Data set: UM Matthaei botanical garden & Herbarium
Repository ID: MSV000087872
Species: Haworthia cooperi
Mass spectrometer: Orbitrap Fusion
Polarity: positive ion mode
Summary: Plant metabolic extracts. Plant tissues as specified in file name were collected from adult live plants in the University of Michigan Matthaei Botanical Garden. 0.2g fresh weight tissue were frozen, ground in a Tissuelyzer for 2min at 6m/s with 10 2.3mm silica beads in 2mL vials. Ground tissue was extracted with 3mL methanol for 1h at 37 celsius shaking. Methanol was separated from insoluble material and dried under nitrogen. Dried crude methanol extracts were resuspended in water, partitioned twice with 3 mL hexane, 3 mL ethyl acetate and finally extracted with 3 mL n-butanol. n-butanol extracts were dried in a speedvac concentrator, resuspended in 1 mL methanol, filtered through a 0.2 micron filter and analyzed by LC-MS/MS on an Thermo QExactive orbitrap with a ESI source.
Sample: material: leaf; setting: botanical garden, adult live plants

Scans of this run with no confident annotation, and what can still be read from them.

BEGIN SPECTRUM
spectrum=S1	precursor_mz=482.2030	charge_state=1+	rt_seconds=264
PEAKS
482.2023 | 100 [precursor]
456.1483 | 3
324.6915 | 3
301.1525 | 3
274.1289 | 27 [C12H20NO6+]
256.1179 | 9 [C12H18NO5+]
209.0806 | 11 [C11H13O4+]
130.0863 | 14 [C6H12NO2+]
128.0704 | 4 [C6H10NO2+]
113.0225 | 3 [C5H5O3+]
80.8988 | 2
70.0658 | 56 [C4H8N+]
END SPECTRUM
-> Best ion formula, uncertain: C23H32NO10+. This scan alone may not settle the call. (p = 0.87)

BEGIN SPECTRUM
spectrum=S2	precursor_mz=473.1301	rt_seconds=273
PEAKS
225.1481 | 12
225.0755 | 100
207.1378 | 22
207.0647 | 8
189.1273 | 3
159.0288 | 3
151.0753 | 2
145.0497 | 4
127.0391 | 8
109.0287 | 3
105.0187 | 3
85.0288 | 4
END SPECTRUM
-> Candidate ion formulas, none certain: C20H25O13+, score 0.76. Under C20H25O13+: peaks explained: 225.1481 C13H21O3+, 225.0755 C11H13O5+, 207.1378 C13H19O2+, 207.0647 C11H11O4+, 127.0391 C6H7O3+, 85.0288 C4H5O2+.

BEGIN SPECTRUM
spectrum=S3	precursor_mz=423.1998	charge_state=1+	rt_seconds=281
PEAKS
423.1988 | 100 [precursor]
332.4123 | 3
330.7850 | 3
243.1355 | 3
243.0634 | 11
203.0525 | 84 [C6H12NaO6+]
123.0727 | 2
112.9165 | 2
END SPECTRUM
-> Best ion formula, uncertain: C20H32NaO8+. (p = 0.72).
Structure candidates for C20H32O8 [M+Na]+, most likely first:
CC(=O)C=CC=C1C(C)(C)CC(O)CC1(C)OC1OC(CO)C(O)C(O)C1O (20%)
CC(=O)C(C)=C=C1C(C)(C)CC(O)CC1(C)OC1OC(CO)C(O)C(O)C1O (5%)
CC(=O)C=CC=C1C(C)(C)CC(OC2OC(CO)C(O)C(O)C2O)CC1(C)O (4%)
none of these (71%)

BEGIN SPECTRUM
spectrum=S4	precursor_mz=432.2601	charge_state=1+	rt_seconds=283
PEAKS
425.1526 | 3
369.1910 | 5 [C19H29O7+ (loss of C2H9NO)]
351.1790 | 4
225.1483 | 31 [C13H21O3+]
207.1379 | 100 [C13H19O2+]
189.1273 | 57 [C13H17O+]
171.1172 | 12 [C13H15+]
161.1329 | 13 [C12H17+]
159.1168 | 5 [C12H15+]
149.0959 | 28 [C10H13O+]
147.1168 | 3
145.1014 | 5 [C11H13+]
133.1014 | 5 [C10H13+]
131.0848 | 3
119.0858 | 12 [C9H11+]
99.9583 | 2
99.0807 | 7 [C6H11O+]
END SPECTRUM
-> C21H38NO8+; most likely C21H34O8 as [M+NH4]+. No structure assigned. This scan alone may not settle the call. (p = 0.87)

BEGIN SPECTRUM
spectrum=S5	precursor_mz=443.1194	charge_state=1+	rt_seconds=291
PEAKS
195.0651 | 100 [C10H11O4+]
177.0543 | 7 [C10H9O3+]
159.0288 | 3
145.0499 | 4
127.0390 | 10 [C6H7O3+]
109.0287 | 5 [C6H5O2+]
105.0184 | 3
97.0289 | 3
85.0290 | 10 [C4H5O2+]
69.0340 | 2
END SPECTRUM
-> C19H23O12+; most likely C19H22O12 as [M+H]+. No structure assigned. (p = 0.82).
Structure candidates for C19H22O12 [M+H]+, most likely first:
C=CC1C2=CCOC(=O)C2=COC1OC1OC(COC(=O)CC(=O)O)C(O)C(O)C1O (in silico) (20%)
none of these (80%)

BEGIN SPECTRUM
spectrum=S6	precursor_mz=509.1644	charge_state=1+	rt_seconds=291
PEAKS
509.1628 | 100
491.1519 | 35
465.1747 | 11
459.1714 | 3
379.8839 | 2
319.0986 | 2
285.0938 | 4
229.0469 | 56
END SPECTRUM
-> Best ion formula, uncertain: C24H29O12+. This scan alone may not settle the call.

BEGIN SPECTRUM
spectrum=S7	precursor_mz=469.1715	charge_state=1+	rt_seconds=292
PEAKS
386.1498 | 6
284.8189 | 5
249.0762 | 12 [C13H13O5+]
227.0898 | 7
221.1045 | 6
221.0814 | 24 [C12H13O4+]
207.0650 | 100 [C11H11O4+]
145.0495 | 9 [C6H9O4+]
127.0389 | 8 [C6H7O3+]
97.0292 | 9 [C5H5O2+]
93.0938 | 5
83.0498 | 14 [C5H7O+]
END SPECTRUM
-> Best ion formula, uncertain: C22H29O11+. This scan alone may not settle the call. (p = 0.82)

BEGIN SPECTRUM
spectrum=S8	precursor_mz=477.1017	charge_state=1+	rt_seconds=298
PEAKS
477.0998 | 58 [precursor]
444.2520 | 3
433.1074 | 7
413.3900 | 4
391.0993 | 11 [C17H20NaO9+ (loss of C3H2O3)]
310.7254 | 4
229.0469 | 100 [C11H10NaO4+]
END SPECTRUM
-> Best ion formula, uncertain: C20H22NaO12+. (p = 0.57)

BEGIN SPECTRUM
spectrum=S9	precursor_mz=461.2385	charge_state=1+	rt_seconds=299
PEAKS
459.3755 | 6
405.8624 | 5
356.9347 | 5
282.2974 | 5
244.1587 | 5
213.1849 | 35 [C13H25O2+]
209.1973 | 5
195.1752 | 20 [C13H23O+]
177.1637 | 100 [C13H21+]
137.1326 | 7 [C10H17+]
121.1019 | 13 [C9H13+]
105.0187 | 6 [C3H5O4+]
99.0808 | 10 [C6H11O+]
95.0863 | 6 [C7H11+]
END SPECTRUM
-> C22H37O10+; most likely C22H36O10 as [M+H]+. No structure assigned. (p = 0.73)

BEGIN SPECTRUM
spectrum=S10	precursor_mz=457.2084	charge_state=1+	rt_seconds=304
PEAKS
442.0485 | 6
351.6663 | 7
336.9793 | 6
240.1136 | 6
227.1638 | 10 [C13H23O3+]
209.1541 | 23 [C13H21O2+]
209.0807 | 100 [C11H13O4+]
207.0659 | 8 [C11H11O4+]
191.1431 | 13 [C13H19O+]
191.0703 | 7 [C11H11O3+]
173.1320 | 11 [C13H17+]
161.1333 | 11 [C12H17+]
133.1015 | 8 [C10H13+]
127.0396 | 20 [C6H7O3+]
82.8713 | 6
END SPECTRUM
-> C22H33O10+; most likely C22H32O10 as [M+H]+. No structure assigned. This scan alone may not settle the call. (p = 0.82).
Structure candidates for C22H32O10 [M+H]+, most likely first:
CC1=CC(=O)CC(C)(C)C1C=CC(C)OC1OC(COC(=O)CC(=O)O)C(O)C(O)C1O (in silico) (11%)
none of these (89%)

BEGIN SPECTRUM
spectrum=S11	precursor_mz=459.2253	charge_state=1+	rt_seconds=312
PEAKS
332.3782 | 3
211.1691 | 100 [C13H23O2+]
211.1489 | 5 [C16H19+]
211.0866 | 15
210.0838 | 15
209.0808 | 27 [C11H13O4+]
193.1586 | 54 [C13H21O+]
175.1480 | 35 [C13H19+]
161.9500 | 3
151.1480 | 5 [C11H19+]
145.0497 | 3
137.0961 | 8 [C9H13O+]
135.1169 | 47 [C10H15+]
133.1015 | 12 [C10H13+]
123.0810 | 5 [C8H11O+]
119.0854 | 16 [C9H11+]
109.1015 | 31 [C8H13+]
107.0865 | 6 [C8H11+]
95.0858 | 7 [C7H11+]
82.8767 | 3
69.0704 | 3
66.0267 | 2
END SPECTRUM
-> Tentatively CC1=CC(=O)CC(C)(C)C1CCC(C)OC1OC(COC(=O)CC(=O)O)C(O)C(O)C1O or a related isomer (C22H34O10, [M+H]+). Class: Fatty Acyls. (p = 0.67).
Structure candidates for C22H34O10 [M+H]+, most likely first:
CC1=CC(=O)CC(C)(C)C1CCC(C)OC1OC(COC(=O)CC(=O)O)C(O)C(O)C1O (67%)
none of these (33%)

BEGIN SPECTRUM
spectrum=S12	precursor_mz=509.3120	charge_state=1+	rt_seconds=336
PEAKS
509.3112 | 100 [precursor]
491.2996 | 73 [C28H43O7+ (loss of H2O)]
473.2886 | 62 [C28H41O6+ (loss of 2 H2O)]
455.2765 | 8
445.2959 | 47 [C27H41O5+ (loss of CH2O2 + H2O)]
429.2991 | 7 [C27H41O4+ (loss of CH4O4)]
427.2850 | 12 [C27H39O4+ (loss of CH6O4)]
335.1847 | 11 [C19H27O5+]
317.1749 | 16 [C19H25O4+]
305.1736 | 15 [C18H25O4+]
249.1115 | 8 [C14H17O4+]
223.0963 | 14 [C12H15O4+]
95.0858 | 5 [C7H11+]
63.9696 | 4
END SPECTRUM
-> Best ion formula, uncertain: C28H45O8+. This scan alone may not settle the call. (p = 0.70)

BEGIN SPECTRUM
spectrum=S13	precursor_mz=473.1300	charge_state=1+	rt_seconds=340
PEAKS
231.0498 | 3
225.0756 | 100 [C11H13O5+]
223.0599 | 2
207.0652 | 15 [C11H11O4+]
159.0289 | 4 [C6H7O5+]
145.0491 | 4 [C6H9O4+]
127.0391 | 19 [C6H7O3+]
109.0287 | 6 [C6H5O2+]
105.0184 | 4
99.0444 | 3
97.0289 | 3
87.0083 | 2
85.0290 | 13 [C4H5O2+]
81.0341 | 3
69.0342 | 5 [C4H5O+]
END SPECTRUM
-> Best ion formula, uncertain: C20H25O13+. This scan alone may not settle the call. (p = 0.66)

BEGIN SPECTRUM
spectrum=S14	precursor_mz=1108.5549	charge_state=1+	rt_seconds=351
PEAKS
645.3988 | 77 [C37H57O9+]
627.3884 | 14 [C37H55O8+]
415.3561 | 8 [C28H47O2+]
397.3464 | 100 [C28H45O+]
395.3302 | 11 [C28H43O+]
379.3365 | 14 [C28H43+]
273.0621 | 8 [C11H13O8+]
255.2106 | 19 [C19H27+]
253.1949 | 25 [C19H25+]
249.0611 | 9 [C9H13O8+]
231.0501 | 41 [C9H11O7+]
213.1641 | 8 [C16H21+]
159.0285 | 10 [C6H7O5+]
145.0495 | 27 [C6H9O4+]
127.0391 | 76 [C6H7O3+]
113.0963 | 19 [C7H13O+]
109.0286 | 22 [C6H5O2+]
105.0183 | 35 [C3H5O4+]
97.0288 | 15 [C5H5O2+]
95.0860 | 11 [C7H11+]
87.0082 | 11 [C3H3O3+]
85.0289 | 37 [C4H5O2+]
END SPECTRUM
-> C52H86NO24+; most likely C52H82O24 as [M+NH4]+. No structure assigned. (p = 0.80)

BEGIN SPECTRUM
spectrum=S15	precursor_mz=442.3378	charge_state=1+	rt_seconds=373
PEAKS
425.3129 | 4
336.6515 | 4
251.1849 | 3
233.1745 | 7 [C12H25O4+]
175.1329 | 21 [C9H19O3+]
117.0912 | 55 [C6H13O2+]
115.0758 | 4
101.0968 | 2
99.0813 | 2
59.0499 | 100 [C3H7O+]
57.0345 | 6 [C3H5O+]
END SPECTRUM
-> Likely PPG (7), CC(O)COC(C)COC(C)COC(C)COC(C)COC(C)COC(C)CO (C21H44O8, [M+NH4]+). Class: Organooxygen compounds. (p = 0.86).
Structure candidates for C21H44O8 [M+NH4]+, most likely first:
PPG (7), CC(O)COC(C)COC(C)COC(C)COC(C)COC(C)COC(C)CO (86%)
CC(O)COCC(C)OCC(C)OCC(C)OCC(C)OCC(C)OCC(C)O (3%)
none of these (11%)
